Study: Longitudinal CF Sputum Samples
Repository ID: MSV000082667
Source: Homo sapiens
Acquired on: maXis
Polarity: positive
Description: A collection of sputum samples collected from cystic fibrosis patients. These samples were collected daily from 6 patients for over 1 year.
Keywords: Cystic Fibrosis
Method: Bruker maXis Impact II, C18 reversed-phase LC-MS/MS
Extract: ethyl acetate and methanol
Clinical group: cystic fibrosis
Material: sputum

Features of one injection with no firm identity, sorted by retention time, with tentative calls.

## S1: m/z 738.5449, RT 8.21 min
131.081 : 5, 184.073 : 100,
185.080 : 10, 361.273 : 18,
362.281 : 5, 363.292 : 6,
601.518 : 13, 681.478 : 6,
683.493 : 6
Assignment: C42H77NO7P+; most likely C42H76NO7P as [M+H]+. No structure assigned. Likely class: Glycerophospholipids.
Peak formulas, by exact mass: m/z 185.080 C9H13O4+; m/z 361.273 C23H37O3+; m/z 601.518 C39H69O4+; m/z 681.478 C39H70O7P+ (C3H7N lost); m/z 683.493 C39H72O7P+ (C3H5N lost)

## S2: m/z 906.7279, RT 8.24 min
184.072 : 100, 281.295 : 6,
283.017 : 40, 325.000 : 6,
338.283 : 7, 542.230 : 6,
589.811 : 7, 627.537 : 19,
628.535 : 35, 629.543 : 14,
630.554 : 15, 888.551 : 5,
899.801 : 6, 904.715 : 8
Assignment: Probably PC O-46:5, C54H100NO7P, as [M+H]+.
Peak formulas, by exact mass: m/z 338.283 C24H36N+; m/z 629.543 C41H73O4+; m/z 630.554 C37H77NO4P+

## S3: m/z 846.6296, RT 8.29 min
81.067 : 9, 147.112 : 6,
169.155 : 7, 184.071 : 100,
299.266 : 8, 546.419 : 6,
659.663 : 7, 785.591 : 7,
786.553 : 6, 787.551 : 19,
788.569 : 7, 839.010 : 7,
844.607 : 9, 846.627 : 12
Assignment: Best ion formula, uncertain: C50H89NO7P+. This scan alone may not settle the call.

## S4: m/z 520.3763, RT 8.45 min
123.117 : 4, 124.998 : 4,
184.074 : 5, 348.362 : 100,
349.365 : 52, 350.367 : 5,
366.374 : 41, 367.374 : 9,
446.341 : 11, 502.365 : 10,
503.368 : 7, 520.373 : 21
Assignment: Best ion formula, uncertain: C27H55NO6P+. This scan alone may not settle the call.

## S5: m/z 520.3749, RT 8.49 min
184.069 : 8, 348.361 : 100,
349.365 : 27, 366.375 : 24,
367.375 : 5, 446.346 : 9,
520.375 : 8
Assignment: Probably LPE O-22:2, C27H54NO6P, as [M+H]+.
Peak formulas, by exact mass: m/z 348.361 C24H46N+; m/z 520.375 C27H55NO6P+ (precursor)

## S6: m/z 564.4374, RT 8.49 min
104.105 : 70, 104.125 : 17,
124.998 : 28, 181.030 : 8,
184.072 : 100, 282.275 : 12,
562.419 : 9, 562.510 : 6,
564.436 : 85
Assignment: The ion is C30H63NO6P+. This scan alone may not settle the call.

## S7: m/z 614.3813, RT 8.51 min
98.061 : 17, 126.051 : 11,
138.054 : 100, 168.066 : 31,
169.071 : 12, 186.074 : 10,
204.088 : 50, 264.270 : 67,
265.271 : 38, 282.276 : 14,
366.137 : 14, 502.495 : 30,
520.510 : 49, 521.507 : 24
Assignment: Low-mass fragments fit 138.054 C7H8NO2+.

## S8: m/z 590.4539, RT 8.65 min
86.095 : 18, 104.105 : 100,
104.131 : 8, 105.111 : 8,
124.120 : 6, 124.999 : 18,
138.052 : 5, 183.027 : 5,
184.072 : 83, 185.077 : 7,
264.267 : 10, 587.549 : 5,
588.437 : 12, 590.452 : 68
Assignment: Best ion formula, uncertain: C32H65NO6P+. This scan alone may not settle the call.
Peak formulas, by exact mass: m/z 86.095 C5H12N+; m/z 124.999 C2H6O4P+; m/z 264.267 C18H34N+; m/z 590.452 C32H65NO6P+ (precursor)

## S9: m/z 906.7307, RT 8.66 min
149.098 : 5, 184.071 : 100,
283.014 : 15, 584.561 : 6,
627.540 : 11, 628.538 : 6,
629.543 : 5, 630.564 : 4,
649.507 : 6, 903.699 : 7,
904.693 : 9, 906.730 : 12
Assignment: The ion is C54H101NO7P+. Likely class: Glycerophospholipids. This scan alone may not settle the call.
Peak formulas, by exact mass: m/z 628.538 C37H75NO4P+; m/z 906.730 C54H101NO7P+ (precursor)

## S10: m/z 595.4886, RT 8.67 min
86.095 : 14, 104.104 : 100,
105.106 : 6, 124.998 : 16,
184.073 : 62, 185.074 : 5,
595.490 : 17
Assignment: The ion is C32H69NO6P+. The selected precursor is its M+1 isotope peak.

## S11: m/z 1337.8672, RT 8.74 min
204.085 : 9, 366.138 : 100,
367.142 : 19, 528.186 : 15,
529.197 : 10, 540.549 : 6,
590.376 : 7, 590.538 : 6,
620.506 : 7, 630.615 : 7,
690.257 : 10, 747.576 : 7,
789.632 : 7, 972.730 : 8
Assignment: Best ion formula, uncertain: C68H125N2O23+. This scan alone may not settle the call.
Structure candidates for C68H124N2O23 [M+H]+, most likely first: 12% Gb4Cer d18:1/24:1, CCCCCCCCC=CCCCCCCCCCCCCCC(=O)NC(COC1OC(CO)C(OC2OC(CO)C(OC3OC(CO)C(O)C(OC4OC(CO)C(O)C(O)C4NC(C)=O)C3O)C(O)C2O)C(O)C1O)C(O)C=CCCCCCCCCCCCCC; 9% GA1 d20:0/22:2, CCCCCC=CCC=CCCCCCCCCCCCC(=O)NC(COC1OC(CO)C(OC2OC(CO)C(OC3OC(CO)C(O)C(OC4OC(CO)C(O)C(O)C4O)C3NC(C)=O)C(O)C2O)C(O)C1O)C(O)CCCCCCCCCCCCCCCCC; 8% GA1 d18:1/24:1, CCCCCCCCC=CCCCCCCCCCCCCCC(=O)NC(COC1OC(CO)C(OC2OC(CO)C(OC3OC(CO)C(O)C(OC4OC(CO)C(O)C(O)C4O)C3NC(C)=O)C(O)C2O)C(O)C1O)C(O)C=CCCCCCCCCCCCCC; 4% GA1 d20:1/22:1, CCCCCCCCC=CCCCCCCCCCCCC(=O)NC(COC1OC(CO)C(OC2OC(CO)C(OC3OC(CO)C(O)C(OC4OC(CO)C(O)C(O)C4O)C3NC(C)=O)C(O)C2O)C(O)C1O)C(O)C=CCCCCCCCCCCCCCCC; 67% not listed
Peak formulas, by exact mass: m/z 204.085 C8H14NO5+; m/z 366.138 C14H24NO10+; m/z 972.730 C54H102NO13+

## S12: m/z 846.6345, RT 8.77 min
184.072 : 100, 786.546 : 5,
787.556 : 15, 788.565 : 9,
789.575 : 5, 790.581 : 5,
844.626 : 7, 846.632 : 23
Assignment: A weak lead: PC O-42:7, C50H88NO7P, [M+H]+. This scan alone may not settle the call.
Peak formulas, by exact mass: m/z 787.556 C47H80O7P+ (C3H9N lost); m/z 789.575 C47H82O7P+ (C3H7N lost)

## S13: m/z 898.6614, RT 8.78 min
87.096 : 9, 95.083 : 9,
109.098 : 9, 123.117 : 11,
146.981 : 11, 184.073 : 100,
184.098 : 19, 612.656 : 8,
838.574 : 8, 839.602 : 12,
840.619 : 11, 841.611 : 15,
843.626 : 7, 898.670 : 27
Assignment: Best ion formula, uncertain: C52H94NNaO7P+. This ion alone may not settle the call.

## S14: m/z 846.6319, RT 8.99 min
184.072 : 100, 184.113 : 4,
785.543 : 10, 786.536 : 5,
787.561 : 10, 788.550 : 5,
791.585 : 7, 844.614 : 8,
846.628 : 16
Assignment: A weak lead: PC O-42:7, C50H88NO7P, [M+H]+. This scan alone may not settle the call.
Peak formulas, by exact mass: m/z 787.561 C47H80O7P+ (C3H9N lost); m/z 788.550 C46H79NO7P+ (C4H10 lost); m/z 846.628 C50H89NO7P+ (precursor)

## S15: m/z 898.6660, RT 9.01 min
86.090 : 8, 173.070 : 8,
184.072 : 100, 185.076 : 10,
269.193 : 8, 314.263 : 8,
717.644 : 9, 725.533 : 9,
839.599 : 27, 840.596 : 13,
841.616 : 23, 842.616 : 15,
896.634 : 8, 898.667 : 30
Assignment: Best ion formula, uncertain: C54H93NO7P+.
Peak formulas, by exact mass: m/z 840.596 C51H85O7P+•; m/z 898.667 C54H93NO7P+ (precursor)

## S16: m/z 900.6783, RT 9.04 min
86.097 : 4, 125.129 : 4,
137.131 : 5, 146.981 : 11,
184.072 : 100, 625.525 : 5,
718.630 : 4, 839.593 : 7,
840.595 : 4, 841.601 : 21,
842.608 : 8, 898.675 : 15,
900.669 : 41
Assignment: Best ion formula, uncertain: C54H95NO7P+. This scan alone may not settle the call.
Peak formulas, by exact mass: m/z 86.097 C5H12N+; m/z 137.131 C10H17+; m/z 841.601 C51H86O7P+ (C3H9N lost); m/z 900.669 C54H95NO7P+ (precursor)

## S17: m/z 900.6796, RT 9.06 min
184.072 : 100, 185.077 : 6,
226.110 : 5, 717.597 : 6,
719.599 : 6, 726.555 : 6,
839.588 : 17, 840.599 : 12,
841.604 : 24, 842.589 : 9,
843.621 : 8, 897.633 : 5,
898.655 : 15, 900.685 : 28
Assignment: A weak lead: PC O-46:8, C54H94NO7P, [M+H]+.
Peak formulas, by exact mass: m/z 726.555 C45H77NO4P+; m/z 840.599 C51H85O7P+•; m/z 841.604 C51H86O7P+ (C3H9N lost); m/z 843.621 C51H88O7P+ (C3H7N lost); m/z 900.685 C54H95NO7P+ (precursor)

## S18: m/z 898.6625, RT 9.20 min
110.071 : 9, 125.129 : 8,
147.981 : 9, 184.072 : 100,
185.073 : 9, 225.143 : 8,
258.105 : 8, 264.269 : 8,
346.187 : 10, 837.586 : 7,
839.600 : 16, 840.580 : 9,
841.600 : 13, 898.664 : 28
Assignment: A weak lead: PC O-46:9, C54H92NO7P, [M+H]+. This scan alone may not settle the call.

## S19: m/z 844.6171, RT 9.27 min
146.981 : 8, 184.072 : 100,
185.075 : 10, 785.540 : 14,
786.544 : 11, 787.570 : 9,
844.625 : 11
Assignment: Best ion formula, uncertain: C48H88NNaO7P+.
Peak formulas, by exact mass: m/z 146.981 C2H5NaO4P+; m/z 785.540 C45H79NaO7P+ (C3H9N lost)

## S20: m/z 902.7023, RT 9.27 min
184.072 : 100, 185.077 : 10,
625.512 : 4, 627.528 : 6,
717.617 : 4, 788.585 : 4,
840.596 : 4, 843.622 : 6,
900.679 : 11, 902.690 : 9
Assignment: Best ion formula, uncertain: C54H97NO7P+.
Peak formulas, by exact mass: m/z 627.528 C41H71O4+; m/z 843.622 C51H88O7P+ (C3H9N lost); m/z 902.690 C54H97NO7P+ (precursor)

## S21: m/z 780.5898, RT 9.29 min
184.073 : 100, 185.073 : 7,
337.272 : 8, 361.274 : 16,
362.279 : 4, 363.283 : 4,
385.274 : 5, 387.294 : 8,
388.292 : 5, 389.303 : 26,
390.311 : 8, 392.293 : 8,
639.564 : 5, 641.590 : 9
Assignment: Best ion formula, uncertain: C45H83NO7P+.
Peak formulas, by exact mass: m/z 337.272 C21H37O3+; m/z 389.303 C25H41O3+; m/z 392.293 C27H38NO+; m/z 639.564 C43H75O3+

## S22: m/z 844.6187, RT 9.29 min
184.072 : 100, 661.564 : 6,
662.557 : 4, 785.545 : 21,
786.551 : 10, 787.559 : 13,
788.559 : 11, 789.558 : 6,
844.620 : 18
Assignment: Best ion formula, uncertain: C48H88NNaO7P+.
Peak formulas, by exact mass: m/z 785.545 C45H79NaO7P+ (C3H9N lost); m/z 786.551 C45H80NaO7P+•; m/z 844.620 C48H88NNaO7P+ (precursor)

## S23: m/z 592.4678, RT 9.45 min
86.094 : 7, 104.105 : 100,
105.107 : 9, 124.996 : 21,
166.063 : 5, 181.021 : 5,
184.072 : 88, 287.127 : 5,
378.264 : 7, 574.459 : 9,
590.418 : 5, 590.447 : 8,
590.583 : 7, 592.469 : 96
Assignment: The ion is C32H67NO6P+. This scan alone may not settle the call.

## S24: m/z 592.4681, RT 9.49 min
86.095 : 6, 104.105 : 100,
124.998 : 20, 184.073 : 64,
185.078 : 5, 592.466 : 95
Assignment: The ion is C32H67NO6P+. This scan alone may not settle the call.

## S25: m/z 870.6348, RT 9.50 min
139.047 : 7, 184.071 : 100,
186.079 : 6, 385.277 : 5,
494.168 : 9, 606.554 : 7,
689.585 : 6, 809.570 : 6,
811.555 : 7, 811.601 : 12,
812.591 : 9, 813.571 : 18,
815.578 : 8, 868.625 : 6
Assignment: A weak lead: PC 44:7, C52H90NO8P, [M+H-H2O]+.
Peak formulas, by exact mass: m/z 811.555 C49H80O7P+ (C3H9N lost); m/z 812.591 C49H83NO6P+ (C3H6O lost); m/z 813.571 C49H82O7P+ (C3H7N lost)

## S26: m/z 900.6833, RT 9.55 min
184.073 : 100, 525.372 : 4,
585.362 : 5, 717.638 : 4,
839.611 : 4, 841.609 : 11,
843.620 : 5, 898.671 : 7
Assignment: A weak lead: PC O-46:8, C54H94NO7P, [M+H]+. This scan alone may not settle the call.
Peak formulas, by exact mass: m/z 841.609 C51H86O7P+ (C3H9N lost); m/z 843.620 C51H88O7P+ (C3H7N lost)

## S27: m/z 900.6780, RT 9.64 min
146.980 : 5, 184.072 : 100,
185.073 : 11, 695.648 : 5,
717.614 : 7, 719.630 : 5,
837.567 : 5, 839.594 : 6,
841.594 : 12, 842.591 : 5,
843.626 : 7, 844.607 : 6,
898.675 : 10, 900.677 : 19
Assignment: Best ion formula, uncertain: C54H95NO7P+. This scan alone may not settle the call.

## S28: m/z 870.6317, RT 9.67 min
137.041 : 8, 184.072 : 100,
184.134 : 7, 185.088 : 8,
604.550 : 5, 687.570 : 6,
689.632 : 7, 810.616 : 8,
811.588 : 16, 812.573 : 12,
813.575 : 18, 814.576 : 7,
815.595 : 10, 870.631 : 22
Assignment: Best ion formula, uncertain: C52H89NO7P+. This scan alone may not settle the call.
Peak formulas, by exact mass: m/z 813.575 C49H82O7P+ (C3H7N lost); m/z 870.631 C52H89NO7P+ (precursor)

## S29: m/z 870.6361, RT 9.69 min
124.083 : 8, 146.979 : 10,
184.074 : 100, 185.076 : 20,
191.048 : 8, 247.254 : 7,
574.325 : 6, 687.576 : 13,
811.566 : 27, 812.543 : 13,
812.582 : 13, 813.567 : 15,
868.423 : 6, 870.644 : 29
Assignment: A weak lead: PC 44:7, C52H90NO8P, [M+H-H2O]+.
